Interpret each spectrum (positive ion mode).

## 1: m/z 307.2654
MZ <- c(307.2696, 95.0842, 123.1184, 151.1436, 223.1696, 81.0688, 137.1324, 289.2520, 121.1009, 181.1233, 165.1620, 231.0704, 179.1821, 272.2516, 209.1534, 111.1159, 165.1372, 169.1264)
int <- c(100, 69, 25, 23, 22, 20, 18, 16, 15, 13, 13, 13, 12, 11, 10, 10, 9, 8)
By mass alone: 137.1324 C10H17+, 121.1009 C9H13+. Formula: undetermined. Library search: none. tR 441 s.

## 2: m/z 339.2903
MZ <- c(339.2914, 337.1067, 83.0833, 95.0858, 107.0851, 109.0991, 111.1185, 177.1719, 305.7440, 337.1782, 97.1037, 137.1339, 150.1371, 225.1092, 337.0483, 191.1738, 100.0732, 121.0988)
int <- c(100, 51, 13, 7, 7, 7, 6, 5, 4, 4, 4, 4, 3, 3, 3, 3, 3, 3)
Fragment formulas: 107.0851 C8H11+, 95.0858 C7H11+. Ion formula probably C21H39O3+. tR 424 s.

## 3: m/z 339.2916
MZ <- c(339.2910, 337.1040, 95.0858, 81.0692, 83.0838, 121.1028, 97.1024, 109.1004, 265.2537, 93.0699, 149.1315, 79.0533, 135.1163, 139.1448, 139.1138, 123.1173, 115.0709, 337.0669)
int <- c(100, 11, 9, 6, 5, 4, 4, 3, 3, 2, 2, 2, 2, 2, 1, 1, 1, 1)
Fragments: 109.1004 C8H13+, 97.1024 C7H13+, 95.0858 C7H11+, 81.0692 C6H9+. Ion formula probably C21H39O3+. Confidence 0.78. tR 425 s.

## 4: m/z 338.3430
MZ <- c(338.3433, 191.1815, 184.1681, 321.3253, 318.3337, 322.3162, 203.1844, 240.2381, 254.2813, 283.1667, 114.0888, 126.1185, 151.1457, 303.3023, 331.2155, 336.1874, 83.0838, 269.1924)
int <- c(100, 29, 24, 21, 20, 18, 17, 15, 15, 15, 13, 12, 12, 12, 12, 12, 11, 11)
The ion is C22H44NO+. A better scan would help confirm this. tR 420 s.

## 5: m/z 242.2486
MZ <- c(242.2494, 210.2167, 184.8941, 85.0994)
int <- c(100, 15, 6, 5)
Ion formula probably C15H32NO+. tR 443 s.

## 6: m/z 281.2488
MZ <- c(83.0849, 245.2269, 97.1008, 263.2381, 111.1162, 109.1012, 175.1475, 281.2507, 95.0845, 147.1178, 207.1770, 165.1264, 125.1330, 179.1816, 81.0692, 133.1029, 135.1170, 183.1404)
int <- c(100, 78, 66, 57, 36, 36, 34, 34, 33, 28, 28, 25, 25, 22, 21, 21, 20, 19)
Neutral losses: H2O to 263.2381, 2 H2O to 245.2269. Peaks explained: 263.2381 C18H31O+, 245.2269 C18H29+, 111.1162 C8H15+, 109.1012 C8H13+, 97.1008 C7H13+, 83.0849 C6H11+. Ion C18H33O2+, likely [M+H]+ of C18H32O2; structure open. Confidence 0.82. tR 428 s.

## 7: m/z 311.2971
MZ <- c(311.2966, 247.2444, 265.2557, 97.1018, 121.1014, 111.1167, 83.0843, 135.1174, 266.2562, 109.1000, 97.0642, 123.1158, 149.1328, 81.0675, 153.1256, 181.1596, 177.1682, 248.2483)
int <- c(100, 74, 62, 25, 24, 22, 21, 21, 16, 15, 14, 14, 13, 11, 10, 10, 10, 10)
Neutral losses: C2H6O to 265.2557. Main product ions: 121.1014 C9H13+, 97.1018 C7H13+. The ion is C20H39O2+. tR 448 s.

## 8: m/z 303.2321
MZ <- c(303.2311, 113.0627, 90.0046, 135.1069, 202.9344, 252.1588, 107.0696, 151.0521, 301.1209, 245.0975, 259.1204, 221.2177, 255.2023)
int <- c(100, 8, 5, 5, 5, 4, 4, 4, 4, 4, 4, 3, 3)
Ion formula probably C20H31O2+. A better scan would help confirm this. tR 428 s.

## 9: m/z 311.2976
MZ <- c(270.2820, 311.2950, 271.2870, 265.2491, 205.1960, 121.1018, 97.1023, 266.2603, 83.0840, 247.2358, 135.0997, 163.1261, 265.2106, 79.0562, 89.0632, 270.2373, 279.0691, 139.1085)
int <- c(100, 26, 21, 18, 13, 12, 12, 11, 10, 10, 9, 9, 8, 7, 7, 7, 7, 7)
By mass alone: 97.1023 C7H13+. Formula: undetermined. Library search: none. tR 449 s.

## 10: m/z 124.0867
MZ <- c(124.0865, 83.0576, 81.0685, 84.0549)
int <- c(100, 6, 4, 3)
The ion is C6H10N3+. A better scan would help confirm this. tR 421 s.

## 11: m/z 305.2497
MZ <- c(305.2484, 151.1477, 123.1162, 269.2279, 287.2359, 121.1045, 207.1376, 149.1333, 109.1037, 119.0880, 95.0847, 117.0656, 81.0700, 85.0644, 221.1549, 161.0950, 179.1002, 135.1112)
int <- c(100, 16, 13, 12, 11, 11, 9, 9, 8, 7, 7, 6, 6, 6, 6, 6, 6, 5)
Neutral losses: 2 H2O to 269.2279. Main product ions: 151.1477 C11H19+, 123.1162 C9H15+. The ion is C20H33O2+. tR 426 s.

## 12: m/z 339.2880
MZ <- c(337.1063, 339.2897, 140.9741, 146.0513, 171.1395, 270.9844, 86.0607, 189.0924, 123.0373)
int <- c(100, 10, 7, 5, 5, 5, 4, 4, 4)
Ion formula probably C21H39O3+. A better scan would help confirm this. Much of the strong signal is not assigned to this ion. tR 442 s.

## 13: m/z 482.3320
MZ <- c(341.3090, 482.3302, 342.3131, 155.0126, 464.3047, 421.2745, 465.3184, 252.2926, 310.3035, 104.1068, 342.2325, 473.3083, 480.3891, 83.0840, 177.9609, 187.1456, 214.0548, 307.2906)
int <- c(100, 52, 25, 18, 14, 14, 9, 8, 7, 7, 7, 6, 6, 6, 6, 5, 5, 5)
By mass alone: 104.1068 C5H14NO+. Formula: undetermined. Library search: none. tR 414 s.

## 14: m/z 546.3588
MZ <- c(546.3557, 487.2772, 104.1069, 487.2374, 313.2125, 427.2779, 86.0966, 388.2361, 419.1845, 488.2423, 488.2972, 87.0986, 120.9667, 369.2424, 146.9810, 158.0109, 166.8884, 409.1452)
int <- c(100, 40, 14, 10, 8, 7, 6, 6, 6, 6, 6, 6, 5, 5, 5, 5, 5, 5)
Ion formula probably C28H53NO7P+. A better scan would help confirm this. tR 419 s.

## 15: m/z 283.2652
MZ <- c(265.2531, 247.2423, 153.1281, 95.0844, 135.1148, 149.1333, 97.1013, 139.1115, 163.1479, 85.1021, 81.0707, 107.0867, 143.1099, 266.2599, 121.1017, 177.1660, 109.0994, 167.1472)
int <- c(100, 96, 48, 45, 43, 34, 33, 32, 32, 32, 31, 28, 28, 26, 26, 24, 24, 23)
Neutral losses: H2O to 265.2531, 2 H2O to 247.2423. Fragment formulas: 265.2531 C18H33O+, 247.2423 C18H31+, 153.1281 C10H17O+. A weak lead: FA 18:1, C18H34O2, [M+H]+. Confidence 0.56. tR 454 s.

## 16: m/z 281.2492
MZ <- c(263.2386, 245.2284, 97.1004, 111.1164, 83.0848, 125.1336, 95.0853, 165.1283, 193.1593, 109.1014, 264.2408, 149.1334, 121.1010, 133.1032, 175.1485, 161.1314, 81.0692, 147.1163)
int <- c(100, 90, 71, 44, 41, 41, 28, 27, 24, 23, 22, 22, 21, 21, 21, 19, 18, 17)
Neutral losses: H2O to 263.2386, 2 H2O to 245.2284. Peaks explained: 263.2386 C18H31O+, 111.1164 C8H15+, 97.1004 C7H13+. Ion C18H33O2+, likely [M+H]+ of C18H32O2; structure open. Confidence 0.84. tR 429 s.

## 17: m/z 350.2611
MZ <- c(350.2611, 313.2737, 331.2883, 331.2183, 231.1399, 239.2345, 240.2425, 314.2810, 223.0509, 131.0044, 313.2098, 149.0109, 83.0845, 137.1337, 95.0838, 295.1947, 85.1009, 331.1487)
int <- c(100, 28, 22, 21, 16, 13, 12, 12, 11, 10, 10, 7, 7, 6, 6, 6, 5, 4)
By mass alone: 137.1337 C10H17+, 85.1009 C6H13+, 83.0845 C6H11+. Formula: undetermined. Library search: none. tR 422 s.

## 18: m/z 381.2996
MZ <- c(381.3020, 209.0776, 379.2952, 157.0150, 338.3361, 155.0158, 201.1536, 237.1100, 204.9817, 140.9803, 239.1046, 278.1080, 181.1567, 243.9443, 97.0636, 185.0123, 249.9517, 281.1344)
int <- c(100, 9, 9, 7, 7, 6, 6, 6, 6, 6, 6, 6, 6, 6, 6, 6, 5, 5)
Ion formula probably C23H41O4+. A better scan would help confirm this. tR 453 s.

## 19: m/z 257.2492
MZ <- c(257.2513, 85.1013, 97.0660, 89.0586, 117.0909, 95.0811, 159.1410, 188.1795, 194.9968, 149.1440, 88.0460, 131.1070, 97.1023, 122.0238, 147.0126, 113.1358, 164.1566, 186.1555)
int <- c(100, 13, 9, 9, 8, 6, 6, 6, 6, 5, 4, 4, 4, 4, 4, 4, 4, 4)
Formula candidates: C16H33O2+ (score 0.60, explains 40%). Top candidate: [M+H]+ of C16H32O2. If C16H33O2+: fragment formulas: 131.1070 C7H15O2+, 117.0909 C6H13O2+, 97.0660 C6H9O+, 85.1013 C6H13+. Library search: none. tR 446 s.

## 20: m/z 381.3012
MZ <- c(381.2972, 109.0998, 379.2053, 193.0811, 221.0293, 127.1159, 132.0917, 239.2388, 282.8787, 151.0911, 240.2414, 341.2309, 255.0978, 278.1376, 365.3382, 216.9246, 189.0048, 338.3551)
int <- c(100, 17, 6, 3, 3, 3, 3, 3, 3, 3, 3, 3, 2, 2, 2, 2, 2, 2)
Ion formula probably C23H41O4+. A better scan would help confirm this. tR 460 s.

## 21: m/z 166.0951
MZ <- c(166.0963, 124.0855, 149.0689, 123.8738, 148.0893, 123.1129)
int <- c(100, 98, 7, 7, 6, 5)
Neutral losses: C2H2O to 124.0855. Formula candidates: C6H13N3NaO+ (score 0.10, explains 64%). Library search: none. tR 468 s.

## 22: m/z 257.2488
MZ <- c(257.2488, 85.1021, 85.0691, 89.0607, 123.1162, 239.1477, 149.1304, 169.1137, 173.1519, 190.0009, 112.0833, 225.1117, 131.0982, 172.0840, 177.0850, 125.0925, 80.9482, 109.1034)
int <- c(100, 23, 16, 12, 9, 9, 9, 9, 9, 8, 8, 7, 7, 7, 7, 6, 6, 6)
Main product ions: 123.1162 C9H15+, 85.1021 C6H13+. Ion C16H33O2+, likely [M+H]+ of C16H32O2; structure open. tR 446 s.

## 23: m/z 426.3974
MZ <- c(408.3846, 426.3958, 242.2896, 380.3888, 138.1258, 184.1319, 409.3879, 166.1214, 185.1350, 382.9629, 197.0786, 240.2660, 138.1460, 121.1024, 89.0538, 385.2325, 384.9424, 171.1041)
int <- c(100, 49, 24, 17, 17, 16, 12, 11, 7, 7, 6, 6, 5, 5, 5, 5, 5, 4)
Neutral losses: H2O to 408.3846. The ion is C26H52NO3+. A better scan would help confirm this. Confidence 0.93. tR 464 s.

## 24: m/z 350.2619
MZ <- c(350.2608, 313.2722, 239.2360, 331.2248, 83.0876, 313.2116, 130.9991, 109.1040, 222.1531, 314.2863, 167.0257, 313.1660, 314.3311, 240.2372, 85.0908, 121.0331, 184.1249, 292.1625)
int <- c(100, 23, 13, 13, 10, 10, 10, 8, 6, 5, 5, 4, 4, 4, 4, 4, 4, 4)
Neutral losses: HCl to 314.2863. Formula: undetermined. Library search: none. tR 423 s.

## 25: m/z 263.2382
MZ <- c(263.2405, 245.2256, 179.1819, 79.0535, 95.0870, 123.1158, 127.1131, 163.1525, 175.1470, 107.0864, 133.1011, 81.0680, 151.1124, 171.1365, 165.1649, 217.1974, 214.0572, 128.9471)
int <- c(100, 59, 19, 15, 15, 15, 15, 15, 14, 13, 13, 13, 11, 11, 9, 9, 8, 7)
Neutral losses: C2H6O to 217.1974. By mass alone: 165.1649 C12H21+, 151.1124 C10H15O+, 133.1011 C10H13+, 107.0864 C8H11+. Formula: undetermined. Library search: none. tR 430 s.

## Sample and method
Sample origin: Homo sapiens
MS platform: impact
Extract: ethanol-water (9:1)
Material: feces
Clinical group: healthy
Time: day 0
Method: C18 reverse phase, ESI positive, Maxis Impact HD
Title: Malawi Legume Study
MassIVE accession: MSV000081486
